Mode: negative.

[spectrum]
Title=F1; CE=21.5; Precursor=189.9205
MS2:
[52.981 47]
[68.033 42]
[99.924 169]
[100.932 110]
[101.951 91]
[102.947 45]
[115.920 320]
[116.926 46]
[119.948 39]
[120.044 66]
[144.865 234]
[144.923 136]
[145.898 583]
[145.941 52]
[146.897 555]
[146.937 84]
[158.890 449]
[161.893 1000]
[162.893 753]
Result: Reads as inorganic or metal-containing ion. Confidence 0.80. Retention time: 26.9 min.

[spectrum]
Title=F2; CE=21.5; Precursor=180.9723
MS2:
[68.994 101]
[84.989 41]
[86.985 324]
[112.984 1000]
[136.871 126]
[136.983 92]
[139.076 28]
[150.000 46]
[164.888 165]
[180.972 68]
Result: Reads as inorganic or metal-containing ion. Confidence 0.80. The spectrum may be mixed. Retention time: 26.9 min.

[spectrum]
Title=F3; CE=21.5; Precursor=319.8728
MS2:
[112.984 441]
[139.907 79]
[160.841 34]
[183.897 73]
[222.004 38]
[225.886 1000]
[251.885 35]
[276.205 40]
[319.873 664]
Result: Reads as inorganic or metal-containing ion. Confidence 0.80. Retention time: 26.9 min.

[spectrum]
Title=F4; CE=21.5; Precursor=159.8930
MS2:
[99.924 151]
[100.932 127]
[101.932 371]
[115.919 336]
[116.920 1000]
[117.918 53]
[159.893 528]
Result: Reads as inorganic or metal-containing ion. Confidence 0.80. The spectrum may be mixed. Retention time: 26.9 min.

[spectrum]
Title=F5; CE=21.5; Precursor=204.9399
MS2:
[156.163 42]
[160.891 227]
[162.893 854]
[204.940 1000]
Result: Reads as inorganic or metal-containing ion. A better scan would help confirm this. Confidence 0.78. Retention time: 26.9 min.

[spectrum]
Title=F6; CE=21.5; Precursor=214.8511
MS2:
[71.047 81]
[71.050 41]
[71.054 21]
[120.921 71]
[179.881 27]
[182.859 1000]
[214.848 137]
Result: Reads as inorganic or metal-containing ion. A better scan would help confirm this. Confidence 0.78. The spectrum may be mixed. Retention time: 26.9 min.

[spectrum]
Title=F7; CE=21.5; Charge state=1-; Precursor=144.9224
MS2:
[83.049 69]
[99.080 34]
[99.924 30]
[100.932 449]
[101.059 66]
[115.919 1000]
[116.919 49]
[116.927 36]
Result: Reads as inorganic or metal-containing ion. Confidence 0.80. Retention time: 26.9 min.

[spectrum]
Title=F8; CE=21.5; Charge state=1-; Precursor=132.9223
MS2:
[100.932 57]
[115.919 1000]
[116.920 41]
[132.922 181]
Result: Reads as inorganic or metal-containing ion. A better scan would help confirm this. Confidence 0.76. Retention time: 26.9 min.

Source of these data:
Organism or sample type: Solanum lycopersicum
Acquired on: Thermo Q Exactive Plus Orbitrap
Material: roots
Extract: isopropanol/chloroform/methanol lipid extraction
Treatment: control (no waterlogging)
Method: C30 reversed phase, negative mode
Strain: Moneymaker
Dataset: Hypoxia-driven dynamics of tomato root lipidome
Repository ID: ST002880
